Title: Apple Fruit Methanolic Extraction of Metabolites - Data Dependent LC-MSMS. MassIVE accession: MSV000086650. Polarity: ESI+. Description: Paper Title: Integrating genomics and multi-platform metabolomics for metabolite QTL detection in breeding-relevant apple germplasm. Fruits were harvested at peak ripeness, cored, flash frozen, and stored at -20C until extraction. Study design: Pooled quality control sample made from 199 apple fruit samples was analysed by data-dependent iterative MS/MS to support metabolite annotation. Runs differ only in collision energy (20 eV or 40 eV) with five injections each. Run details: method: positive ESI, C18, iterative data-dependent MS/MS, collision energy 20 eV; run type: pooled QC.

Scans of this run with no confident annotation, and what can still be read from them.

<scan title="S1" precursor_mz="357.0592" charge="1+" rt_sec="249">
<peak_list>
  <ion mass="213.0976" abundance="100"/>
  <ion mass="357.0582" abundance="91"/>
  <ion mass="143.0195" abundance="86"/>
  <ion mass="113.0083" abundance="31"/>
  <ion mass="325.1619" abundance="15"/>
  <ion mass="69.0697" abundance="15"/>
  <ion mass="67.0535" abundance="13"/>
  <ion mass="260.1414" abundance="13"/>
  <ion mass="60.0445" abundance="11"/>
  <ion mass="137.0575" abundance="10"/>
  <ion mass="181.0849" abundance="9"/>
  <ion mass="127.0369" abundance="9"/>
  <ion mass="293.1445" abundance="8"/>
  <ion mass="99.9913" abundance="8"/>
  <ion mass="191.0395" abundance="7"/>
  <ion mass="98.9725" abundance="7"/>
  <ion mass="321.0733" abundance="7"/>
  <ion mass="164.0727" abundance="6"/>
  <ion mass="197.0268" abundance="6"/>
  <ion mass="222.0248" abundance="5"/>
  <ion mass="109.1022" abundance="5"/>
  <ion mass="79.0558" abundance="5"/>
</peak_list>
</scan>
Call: Small ions: 69.0697 C5H9+, 67.0535 C5H7+, 60.0445 C2H6NO+.

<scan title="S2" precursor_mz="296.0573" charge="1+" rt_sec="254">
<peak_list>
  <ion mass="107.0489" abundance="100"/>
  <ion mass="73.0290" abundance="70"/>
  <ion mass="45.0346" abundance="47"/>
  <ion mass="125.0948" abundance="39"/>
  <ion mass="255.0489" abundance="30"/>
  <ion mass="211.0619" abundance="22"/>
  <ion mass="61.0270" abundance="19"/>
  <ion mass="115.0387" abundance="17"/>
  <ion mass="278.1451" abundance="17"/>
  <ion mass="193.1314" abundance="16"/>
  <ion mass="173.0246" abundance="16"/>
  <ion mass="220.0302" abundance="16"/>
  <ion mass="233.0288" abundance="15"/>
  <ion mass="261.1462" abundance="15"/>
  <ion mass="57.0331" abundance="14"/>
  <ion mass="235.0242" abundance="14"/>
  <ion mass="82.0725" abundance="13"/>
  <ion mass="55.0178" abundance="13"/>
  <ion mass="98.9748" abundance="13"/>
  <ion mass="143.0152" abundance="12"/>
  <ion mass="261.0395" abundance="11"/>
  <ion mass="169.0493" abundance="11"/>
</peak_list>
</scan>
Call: Small ions: 115.0387 C5H7O3+, 73.0290 C3H5O2+, 57.0331 C3H5O+, 55.0178 C3H3O+.

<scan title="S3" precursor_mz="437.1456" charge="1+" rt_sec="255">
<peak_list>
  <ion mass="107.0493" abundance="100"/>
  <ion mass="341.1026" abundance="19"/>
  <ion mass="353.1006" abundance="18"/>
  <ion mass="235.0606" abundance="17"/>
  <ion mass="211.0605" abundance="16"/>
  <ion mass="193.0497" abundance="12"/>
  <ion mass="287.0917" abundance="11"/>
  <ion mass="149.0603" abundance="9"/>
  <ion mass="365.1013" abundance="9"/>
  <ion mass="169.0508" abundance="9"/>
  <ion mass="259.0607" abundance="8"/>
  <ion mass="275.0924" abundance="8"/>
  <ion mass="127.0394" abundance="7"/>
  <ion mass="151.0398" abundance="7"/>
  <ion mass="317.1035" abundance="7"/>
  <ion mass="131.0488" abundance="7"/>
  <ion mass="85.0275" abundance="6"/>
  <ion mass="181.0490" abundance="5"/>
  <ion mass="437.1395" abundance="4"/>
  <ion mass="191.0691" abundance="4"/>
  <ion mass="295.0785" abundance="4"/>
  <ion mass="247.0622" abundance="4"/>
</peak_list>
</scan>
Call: [M+H]+ of C21H24O10; probably Nothofagin, O=C(CCc1ccc(O)cc1)c1c(O)cc(O)c(C2OC(CO)C(O)C(O)C2O)c1O or a near isomer. Class: Linear 1,3-diarylpropanoids. (p = 0.72).
Fragment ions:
  107.0493 C7H7O+
  127.0394 C6H7O3+
  131.0488 C9H7O+
  149.0603 C9H9O2+
  151.0398 C8H7O3+
  169.0508 C8H9O4+
  181.0490 C9H9O4+
  193.0497 C10H9O4+
  211.0605 C10H11O5+
  235.0606 C12H11O5+
  259.0607 C14H11O5+
  275.0924 C15H15O5+
  287.0917 C16H15O5+
  317.1035 C17H17O6+
  341.1026 C19H17O6+ (loss of C2H8O4)
  353.1006 C20H17O6+ (loss of CH8O4)
  365.1013 C21H17O6+ (loss of H8O4)
Chance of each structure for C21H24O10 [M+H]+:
  Nothofagin, O=C(CCc1ccc(O)cc1)c1c(O)cc(O)c(C2OC(CO)C(O)C(O)C2O)c1O (23%)
  Phloridzin, O=C(CCc1ccc(O)cc1)c1c(O)cc(O)cc1OC1OC(CO)C(O)C(O)C1O (3%)
  none of these (74%)

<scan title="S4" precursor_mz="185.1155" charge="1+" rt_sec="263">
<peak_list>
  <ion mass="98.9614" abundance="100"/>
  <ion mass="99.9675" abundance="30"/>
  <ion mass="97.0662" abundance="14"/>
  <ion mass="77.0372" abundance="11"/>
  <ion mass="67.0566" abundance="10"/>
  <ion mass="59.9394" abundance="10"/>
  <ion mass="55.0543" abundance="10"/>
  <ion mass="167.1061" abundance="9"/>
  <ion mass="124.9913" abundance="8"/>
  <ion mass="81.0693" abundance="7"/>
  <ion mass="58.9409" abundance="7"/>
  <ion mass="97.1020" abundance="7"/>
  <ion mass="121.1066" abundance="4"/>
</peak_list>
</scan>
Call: Small ions: 81.0693 C6H9+, 55.0543 C4H7+.

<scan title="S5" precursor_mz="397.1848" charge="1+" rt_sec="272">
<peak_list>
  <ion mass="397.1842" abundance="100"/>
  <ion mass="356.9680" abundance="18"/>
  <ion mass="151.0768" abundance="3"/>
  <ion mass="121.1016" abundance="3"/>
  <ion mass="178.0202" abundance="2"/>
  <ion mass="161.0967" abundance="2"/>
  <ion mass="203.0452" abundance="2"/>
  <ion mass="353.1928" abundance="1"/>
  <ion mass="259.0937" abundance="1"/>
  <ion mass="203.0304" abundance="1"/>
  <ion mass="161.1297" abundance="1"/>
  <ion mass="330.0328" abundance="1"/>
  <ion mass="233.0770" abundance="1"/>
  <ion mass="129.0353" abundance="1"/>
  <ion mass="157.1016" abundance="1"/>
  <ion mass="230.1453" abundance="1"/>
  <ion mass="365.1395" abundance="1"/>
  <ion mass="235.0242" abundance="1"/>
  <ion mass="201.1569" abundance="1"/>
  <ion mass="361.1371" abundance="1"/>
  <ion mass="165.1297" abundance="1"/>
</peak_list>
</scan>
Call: Small ions: 157.1016 C12H13+, 121.1016 C9H13+.

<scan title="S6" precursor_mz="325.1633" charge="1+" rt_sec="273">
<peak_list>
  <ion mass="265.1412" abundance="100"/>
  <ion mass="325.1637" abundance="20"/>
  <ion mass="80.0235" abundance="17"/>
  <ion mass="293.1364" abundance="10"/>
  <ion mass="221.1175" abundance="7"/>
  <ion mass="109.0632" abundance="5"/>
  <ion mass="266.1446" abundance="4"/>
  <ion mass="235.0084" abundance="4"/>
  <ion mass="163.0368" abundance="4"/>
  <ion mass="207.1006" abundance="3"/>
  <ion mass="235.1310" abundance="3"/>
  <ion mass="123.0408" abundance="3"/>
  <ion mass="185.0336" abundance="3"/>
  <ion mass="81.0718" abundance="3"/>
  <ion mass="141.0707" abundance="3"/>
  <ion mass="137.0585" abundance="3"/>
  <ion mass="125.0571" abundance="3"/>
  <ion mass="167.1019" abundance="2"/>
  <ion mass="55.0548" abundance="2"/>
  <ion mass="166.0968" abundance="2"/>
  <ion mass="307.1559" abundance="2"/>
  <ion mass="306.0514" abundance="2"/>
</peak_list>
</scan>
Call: Tentative formulas, best first: C15H26NaO6+, score 0.19. Mass differences fit CH4O to 293.1364, C2H4O2 to 265.1412.

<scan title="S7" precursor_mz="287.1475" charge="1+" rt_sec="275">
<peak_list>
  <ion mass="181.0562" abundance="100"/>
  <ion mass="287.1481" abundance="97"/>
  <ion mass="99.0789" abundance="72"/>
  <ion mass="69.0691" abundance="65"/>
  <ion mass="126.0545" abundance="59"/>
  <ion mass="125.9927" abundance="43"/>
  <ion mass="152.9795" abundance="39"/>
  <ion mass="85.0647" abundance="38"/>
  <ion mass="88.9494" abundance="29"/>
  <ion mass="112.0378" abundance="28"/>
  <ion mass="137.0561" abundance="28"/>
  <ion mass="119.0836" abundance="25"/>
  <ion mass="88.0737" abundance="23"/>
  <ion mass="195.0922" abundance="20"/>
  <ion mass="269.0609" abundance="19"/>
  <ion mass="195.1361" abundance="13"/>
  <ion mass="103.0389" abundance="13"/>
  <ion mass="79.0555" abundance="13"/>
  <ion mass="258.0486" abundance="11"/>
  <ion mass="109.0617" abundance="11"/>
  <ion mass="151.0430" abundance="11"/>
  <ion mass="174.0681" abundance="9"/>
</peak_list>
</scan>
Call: Small ions: 103.0389 C4H7O3+, 69.0691 C5H9+.

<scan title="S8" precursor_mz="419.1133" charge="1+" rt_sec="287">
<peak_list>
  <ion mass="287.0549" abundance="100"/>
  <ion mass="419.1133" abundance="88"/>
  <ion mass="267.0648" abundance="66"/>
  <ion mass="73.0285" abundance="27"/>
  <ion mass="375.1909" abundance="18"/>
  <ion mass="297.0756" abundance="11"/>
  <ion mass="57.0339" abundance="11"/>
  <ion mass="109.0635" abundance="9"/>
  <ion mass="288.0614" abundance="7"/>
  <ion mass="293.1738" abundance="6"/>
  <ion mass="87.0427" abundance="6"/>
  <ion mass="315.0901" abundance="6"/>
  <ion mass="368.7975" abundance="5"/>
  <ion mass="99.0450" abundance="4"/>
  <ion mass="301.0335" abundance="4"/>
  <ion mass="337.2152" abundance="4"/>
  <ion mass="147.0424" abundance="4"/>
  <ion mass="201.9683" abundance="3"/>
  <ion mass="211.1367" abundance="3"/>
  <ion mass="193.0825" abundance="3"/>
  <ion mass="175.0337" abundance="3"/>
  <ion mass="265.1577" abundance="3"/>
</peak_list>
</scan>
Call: Small ions: 73.0285 C3H5O2+, 57.0339 C3H5O+.

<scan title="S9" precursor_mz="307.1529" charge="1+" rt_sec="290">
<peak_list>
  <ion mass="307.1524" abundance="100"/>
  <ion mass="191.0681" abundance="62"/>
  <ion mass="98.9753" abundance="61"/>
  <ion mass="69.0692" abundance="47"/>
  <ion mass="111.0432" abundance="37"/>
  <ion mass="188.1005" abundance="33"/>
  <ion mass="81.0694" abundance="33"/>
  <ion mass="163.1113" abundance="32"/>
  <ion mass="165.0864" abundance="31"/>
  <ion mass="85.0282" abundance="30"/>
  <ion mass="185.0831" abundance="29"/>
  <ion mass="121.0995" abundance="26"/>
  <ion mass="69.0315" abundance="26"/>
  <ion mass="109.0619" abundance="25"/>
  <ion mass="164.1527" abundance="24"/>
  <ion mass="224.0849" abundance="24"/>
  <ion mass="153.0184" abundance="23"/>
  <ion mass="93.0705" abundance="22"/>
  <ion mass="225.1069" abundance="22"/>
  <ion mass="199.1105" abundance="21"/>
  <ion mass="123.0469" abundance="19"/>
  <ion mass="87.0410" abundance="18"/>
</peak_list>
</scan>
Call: Best ion formula, uncertain: C15H24NaO5+. (p = 0.82).
Fragment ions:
  69.0315 C2H6NaO+
  69.0692 C5H9+
  81.0694 C6H9+
  85.0282 C4H5O2+
  93.0705 C7H9+
  109.0619 C5H10NaO+
  153.0184 C7H5O4+
  163.1113 C11H15O+
  191.0681 C9H12NaO3+
  199.1105 C12H16NaO+
  307.1524 C15H24NaO5+ (precursor)

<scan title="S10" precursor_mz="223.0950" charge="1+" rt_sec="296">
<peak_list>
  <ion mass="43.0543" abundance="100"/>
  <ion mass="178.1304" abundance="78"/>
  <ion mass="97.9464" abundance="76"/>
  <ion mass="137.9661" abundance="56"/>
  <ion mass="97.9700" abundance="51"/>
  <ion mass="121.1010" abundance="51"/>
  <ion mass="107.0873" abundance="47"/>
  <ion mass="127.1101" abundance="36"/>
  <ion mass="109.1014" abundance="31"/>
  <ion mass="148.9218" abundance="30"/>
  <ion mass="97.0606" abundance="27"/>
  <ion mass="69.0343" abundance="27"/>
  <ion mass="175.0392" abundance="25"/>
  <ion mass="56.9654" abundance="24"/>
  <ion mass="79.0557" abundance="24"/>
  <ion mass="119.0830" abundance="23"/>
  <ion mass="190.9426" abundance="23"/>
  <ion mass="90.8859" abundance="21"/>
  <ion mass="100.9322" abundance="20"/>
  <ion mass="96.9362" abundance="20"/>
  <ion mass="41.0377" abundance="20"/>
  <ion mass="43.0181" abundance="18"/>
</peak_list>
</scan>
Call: Small ions: 121.1010 C9H13+, 109.1014 C8H13+, 69.0343 C4H5O+, 43.0543 C3H7+, 43.0181 C2H3O+, 41.0377 C3H5+.

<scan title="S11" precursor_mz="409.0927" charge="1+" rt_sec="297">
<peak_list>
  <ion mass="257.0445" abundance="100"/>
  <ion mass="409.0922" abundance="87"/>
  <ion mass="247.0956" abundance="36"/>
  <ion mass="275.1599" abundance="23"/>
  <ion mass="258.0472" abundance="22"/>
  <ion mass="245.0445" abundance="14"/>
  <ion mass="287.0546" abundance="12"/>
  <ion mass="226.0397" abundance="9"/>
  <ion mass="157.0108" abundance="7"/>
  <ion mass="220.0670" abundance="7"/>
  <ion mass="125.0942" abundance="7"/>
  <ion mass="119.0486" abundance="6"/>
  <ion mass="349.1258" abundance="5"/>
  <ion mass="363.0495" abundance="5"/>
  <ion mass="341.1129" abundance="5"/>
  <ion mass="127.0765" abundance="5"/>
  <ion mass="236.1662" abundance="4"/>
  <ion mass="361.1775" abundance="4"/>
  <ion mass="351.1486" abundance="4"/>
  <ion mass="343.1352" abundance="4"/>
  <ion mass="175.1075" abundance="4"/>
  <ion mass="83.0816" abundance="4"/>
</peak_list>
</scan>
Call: Best ion formula, uncertain: C22H17O8+. (p = 0.80).
Fragment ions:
  119.0486 C8H7O+
  245.0445 C13H9O5+
  257.0445 C14H9O5+
  287.0546 C15H11O6+
  363.0495 C20H11O7+ (loss of C2H6O)
  409.0922 C22H17O8+ (precursor)

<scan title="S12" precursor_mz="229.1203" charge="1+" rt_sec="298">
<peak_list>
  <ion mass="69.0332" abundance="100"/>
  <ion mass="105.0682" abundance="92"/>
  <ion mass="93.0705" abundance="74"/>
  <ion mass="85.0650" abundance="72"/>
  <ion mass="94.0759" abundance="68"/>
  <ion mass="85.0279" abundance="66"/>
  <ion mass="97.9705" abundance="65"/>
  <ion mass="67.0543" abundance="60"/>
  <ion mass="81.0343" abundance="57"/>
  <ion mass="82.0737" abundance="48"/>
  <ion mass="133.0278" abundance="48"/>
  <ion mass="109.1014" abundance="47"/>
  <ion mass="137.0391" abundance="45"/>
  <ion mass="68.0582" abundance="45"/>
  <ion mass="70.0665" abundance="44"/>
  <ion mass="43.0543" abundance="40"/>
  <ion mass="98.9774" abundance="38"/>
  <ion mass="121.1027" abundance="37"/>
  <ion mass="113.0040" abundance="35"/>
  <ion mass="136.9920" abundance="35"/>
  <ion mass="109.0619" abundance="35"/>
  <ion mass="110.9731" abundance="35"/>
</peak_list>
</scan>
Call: Small ions: 109.1014 C8H13+, 93.0705 C7H9+, 85.0279 C4H5O2+, 81.0343 C5H5O+, 67.0543 C5H7+, 43.0543 C3H7+.

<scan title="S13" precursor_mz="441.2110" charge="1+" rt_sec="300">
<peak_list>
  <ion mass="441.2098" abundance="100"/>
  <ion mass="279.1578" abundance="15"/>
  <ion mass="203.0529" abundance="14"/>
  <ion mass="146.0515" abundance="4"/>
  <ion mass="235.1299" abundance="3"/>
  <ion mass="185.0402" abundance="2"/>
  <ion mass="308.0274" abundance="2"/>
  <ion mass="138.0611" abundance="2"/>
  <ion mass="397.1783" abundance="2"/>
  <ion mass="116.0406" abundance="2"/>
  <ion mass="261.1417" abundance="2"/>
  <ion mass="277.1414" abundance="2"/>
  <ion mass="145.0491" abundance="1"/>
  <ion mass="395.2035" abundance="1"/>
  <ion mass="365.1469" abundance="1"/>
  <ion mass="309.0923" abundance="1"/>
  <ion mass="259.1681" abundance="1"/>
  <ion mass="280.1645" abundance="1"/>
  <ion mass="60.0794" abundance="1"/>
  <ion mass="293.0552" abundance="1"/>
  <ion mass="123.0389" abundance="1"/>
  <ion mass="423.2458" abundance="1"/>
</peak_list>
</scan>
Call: Ion C20H34NaO9+, likely [M+Na]+ of C20H34O9; structure open. (p = 0.75).
Fragment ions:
  145.0491 C6H9O4+
  203.0529 C6H12NaO6+
  235.1299 C12H20NaO3+
  259.1681 C15H24NaO2+
  277.1414 C14H22NaO4+
  279.1578 C14H24NaO4+
  395.2035 C19H32NaO7+ (loss of CH2O2)
  441.2098 C20H34NaO9+ (precursor)

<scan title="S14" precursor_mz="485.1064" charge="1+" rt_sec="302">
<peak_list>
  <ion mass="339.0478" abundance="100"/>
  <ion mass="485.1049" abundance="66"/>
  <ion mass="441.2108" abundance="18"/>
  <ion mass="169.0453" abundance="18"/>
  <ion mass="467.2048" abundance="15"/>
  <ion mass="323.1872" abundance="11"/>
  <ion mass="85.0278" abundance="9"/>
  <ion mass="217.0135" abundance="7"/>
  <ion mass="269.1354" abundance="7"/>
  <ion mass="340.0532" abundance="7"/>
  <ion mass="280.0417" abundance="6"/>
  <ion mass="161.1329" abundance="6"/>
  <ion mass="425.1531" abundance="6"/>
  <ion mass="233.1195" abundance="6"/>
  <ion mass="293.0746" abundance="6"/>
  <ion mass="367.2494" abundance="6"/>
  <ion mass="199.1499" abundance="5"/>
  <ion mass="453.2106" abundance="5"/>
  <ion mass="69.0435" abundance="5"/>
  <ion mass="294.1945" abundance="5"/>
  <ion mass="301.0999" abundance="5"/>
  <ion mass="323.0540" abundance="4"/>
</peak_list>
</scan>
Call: Ion C22H22NaO11+, likely [M+Na]+ of C22H22O11; structure open. (p = 0.78).
Fragment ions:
  85.0278 C4H5O2+
  161.1329 C12H17+
  323.0540 C16H12NaO6+
  339.0478 C16H12NaO7+
  485.1049 C22H22NaO11+ (precursor)

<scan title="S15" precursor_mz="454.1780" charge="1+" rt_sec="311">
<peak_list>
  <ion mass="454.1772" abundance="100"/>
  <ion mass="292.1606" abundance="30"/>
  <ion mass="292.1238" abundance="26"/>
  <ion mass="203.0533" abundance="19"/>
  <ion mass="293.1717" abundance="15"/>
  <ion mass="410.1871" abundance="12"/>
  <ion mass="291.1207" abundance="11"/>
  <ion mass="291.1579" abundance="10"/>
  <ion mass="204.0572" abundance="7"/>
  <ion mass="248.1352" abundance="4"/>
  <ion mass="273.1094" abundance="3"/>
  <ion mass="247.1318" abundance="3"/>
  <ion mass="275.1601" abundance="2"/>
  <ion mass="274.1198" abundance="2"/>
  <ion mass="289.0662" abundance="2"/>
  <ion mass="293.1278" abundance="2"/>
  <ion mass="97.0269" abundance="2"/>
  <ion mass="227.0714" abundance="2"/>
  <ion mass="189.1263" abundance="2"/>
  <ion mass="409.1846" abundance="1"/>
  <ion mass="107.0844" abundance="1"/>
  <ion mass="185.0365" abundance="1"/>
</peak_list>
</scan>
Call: Mass differences fit CO2 to 410.1871, C6H10O5 to 292.1238.

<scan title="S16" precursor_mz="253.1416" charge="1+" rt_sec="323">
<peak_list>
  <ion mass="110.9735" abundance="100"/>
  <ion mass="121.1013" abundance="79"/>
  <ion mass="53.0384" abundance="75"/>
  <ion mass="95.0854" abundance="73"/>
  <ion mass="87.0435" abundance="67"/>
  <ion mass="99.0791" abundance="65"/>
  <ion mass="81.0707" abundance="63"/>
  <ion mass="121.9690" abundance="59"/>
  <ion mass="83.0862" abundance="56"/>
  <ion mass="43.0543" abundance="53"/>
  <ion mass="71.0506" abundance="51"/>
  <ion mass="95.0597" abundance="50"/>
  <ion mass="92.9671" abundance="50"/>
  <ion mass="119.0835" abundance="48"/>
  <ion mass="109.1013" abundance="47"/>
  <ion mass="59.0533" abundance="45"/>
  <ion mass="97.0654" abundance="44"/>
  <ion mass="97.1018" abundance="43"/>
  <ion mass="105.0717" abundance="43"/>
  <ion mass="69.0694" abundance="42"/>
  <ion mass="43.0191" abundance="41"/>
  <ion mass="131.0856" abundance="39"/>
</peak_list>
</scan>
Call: Best ion formula, uncertain: C12H22NaO4+. The call may need more than this one scan. (p = 0.53).
Fragment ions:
  43.0543 C3H7+
  53.0384 C4H5+
  69.0694 C5H9+
  81.0707 C6H9+
  83.0862 C6H11+
  87.0435 C4H7O2+
  95.0854 C7H11+
  97.0654 C6H9O+
  97.1018 C7H13+
  109.1013 C8H13+
  121.1013 C9H13+
  131.0856 C10H11+

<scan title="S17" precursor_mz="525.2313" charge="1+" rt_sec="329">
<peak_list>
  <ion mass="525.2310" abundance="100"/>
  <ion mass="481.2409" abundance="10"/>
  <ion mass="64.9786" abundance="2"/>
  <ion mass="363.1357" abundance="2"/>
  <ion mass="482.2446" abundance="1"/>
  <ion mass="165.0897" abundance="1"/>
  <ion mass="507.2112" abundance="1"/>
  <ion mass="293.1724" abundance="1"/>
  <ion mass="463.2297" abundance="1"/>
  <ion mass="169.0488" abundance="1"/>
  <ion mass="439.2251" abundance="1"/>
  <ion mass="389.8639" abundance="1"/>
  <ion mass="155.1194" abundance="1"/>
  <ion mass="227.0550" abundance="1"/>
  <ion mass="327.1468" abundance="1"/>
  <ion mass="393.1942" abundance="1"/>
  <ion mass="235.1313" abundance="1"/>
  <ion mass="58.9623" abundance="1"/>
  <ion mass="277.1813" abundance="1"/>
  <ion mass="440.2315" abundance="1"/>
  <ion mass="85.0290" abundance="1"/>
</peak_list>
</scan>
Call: Mass differences fit CO2 to 481.2409. Small ions: 85.0290 C4H5O2+.

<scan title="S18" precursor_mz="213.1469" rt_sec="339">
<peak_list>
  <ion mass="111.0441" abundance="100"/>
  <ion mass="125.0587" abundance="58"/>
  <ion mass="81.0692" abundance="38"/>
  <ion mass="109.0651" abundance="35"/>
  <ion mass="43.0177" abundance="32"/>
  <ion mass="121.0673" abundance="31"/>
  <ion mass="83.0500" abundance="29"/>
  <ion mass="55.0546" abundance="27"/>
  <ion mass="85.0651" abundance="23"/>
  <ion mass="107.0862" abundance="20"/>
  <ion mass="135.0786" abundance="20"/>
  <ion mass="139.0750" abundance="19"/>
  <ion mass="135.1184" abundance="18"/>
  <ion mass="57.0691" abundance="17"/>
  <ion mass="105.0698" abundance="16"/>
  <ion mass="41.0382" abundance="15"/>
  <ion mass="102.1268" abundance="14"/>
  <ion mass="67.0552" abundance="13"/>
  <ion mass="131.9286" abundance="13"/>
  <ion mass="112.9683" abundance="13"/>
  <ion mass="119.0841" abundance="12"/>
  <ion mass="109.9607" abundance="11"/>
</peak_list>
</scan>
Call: Small ions: 81.0692 C6H9+, 57.0691 C4H9+, 55.0546 C4H7+, 43.0177 C2H3O+, 41.0382 C3H5+.

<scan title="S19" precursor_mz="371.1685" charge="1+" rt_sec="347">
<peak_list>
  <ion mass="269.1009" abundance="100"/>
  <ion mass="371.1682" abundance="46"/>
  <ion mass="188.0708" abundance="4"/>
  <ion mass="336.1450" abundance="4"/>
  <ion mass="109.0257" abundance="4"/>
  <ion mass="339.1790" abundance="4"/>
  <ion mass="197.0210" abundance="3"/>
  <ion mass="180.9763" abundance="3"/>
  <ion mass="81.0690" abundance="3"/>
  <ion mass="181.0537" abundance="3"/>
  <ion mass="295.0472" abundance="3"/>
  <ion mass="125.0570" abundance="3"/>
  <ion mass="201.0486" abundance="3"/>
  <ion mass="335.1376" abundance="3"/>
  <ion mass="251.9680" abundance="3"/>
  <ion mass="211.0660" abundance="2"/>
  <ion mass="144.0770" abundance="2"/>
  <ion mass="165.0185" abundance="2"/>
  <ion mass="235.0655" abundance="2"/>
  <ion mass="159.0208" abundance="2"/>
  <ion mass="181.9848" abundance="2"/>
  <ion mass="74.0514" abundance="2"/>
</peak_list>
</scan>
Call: Best ion formula, uncertain: C16H28NaO8+. (p = 0.53)

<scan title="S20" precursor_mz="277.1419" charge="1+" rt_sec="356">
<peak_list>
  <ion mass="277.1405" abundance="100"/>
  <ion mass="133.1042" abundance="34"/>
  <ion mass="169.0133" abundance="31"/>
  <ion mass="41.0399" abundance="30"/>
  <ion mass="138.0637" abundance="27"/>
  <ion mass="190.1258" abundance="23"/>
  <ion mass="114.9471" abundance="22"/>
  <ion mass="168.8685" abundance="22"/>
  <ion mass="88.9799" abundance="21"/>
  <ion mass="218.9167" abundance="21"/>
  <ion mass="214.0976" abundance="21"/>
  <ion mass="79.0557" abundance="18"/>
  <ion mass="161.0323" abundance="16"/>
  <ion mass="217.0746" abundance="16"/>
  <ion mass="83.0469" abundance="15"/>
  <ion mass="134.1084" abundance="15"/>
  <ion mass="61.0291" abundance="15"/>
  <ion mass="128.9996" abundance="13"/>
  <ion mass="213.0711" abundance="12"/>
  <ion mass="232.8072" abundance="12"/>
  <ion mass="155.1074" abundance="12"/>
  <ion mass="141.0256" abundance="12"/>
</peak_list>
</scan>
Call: Small ions: 155.1074 C9H15O2+, 61.0291 C2H5O2+.

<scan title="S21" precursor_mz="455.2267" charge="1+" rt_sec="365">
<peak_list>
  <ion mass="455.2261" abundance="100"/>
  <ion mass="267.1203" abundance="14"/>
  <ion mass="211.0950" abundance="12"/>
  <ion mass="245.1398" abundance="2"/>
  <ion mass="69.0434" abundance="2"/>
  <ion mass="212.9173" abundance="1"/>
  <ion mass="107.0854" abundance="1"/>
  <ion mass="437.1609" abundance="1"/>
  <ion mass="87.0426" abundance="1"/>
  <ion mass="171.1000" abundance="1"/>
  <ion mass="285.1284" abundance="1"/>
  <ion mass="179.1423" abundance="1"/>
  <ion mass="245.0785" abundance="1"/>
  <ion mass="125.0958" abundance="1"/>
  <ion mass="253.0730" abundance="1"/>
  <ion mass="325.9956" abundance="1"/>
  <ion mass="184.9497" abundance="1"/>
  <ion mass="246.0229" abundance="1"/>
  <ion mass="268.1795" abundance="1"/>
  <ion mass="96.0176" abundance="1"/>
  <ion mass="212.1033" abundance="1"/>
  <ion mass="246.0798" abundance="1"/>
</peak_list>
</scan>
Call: Best ion formula, uncertain: C21H36NaO9+. (p = 0.88).
Fragment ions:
  107.0854 C8H11+
  125.0958 C8H13O+
  171.1000 C7H16NaO3+
  211.0950 C9H16NaO4+
  245.1398 C12H21O5+
  267.1203 C12H20NaO5+
  455.2261 C21H36NaO9+ (precursor)

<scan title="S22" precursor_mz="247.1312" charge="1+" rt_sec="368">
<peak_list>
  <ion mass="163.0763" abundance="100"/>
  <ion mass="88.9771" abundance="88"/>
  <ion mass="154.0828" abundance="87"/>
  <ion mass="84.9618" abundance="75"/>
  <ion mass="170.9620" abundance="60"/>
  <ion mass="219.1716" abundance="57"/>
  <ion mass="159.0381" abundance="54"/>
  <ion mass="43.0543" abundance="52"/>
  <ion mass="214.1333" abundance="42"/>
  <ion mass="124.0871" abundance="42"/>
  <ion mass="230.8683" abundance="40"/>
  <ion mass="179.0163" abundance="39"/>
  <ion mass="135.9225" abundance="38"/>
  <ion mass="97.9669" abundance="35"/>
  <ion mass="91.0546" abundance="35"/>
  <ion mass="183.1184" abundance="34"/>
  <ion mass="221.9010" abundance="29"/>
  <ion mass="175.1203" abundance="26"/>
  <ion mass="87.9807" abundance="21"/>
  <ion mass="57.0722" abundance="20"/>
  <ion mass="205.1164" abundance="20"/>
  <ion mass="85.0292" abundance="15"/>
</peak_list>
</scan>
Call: Small ions: 91.0546 C7H7+, 85.0292 C4H5O2+, 43.0543 C3H7+. Commonly read as 91.0546 (benzyl or tropylium), though other structures fit.
